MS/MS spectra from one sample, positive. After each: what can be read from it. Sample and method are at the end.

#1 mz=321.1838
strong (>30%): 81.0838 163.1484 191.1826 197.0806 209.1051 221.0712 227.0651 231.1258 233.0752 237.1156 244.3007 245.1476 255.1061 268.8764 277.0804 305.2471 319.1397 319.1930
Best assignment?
Tentative composition C20H26NaO2+. This ion alone may not settle the call. RT = 5.4 min

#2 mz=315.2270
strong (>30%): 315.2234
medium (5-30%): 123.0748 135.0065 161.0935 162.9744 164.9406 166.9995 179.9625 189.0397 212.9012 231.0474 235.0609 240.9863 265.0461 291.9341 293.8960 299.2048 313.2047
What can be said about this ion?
Tentative composition C14H32N2NaO4+. This ion alone may not settle the call. RT = 1.5 min

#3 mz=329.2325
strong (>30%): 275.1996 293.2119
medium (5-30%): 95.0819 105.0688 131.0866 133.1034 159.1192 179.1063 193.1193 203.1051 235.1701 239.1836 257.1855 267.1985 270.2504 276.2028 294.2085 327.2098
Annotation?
Tentative composition C18H33O5+. RT = 3.0 min

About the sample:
Source: Cyanobacteria
MS platform: maXis
Preparation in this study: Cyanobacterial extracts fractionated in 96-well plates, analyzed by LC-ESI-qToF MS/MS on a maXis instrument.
Method: LC-ESI-qToF MS/MS, maXis
Title: Cyanobacteria
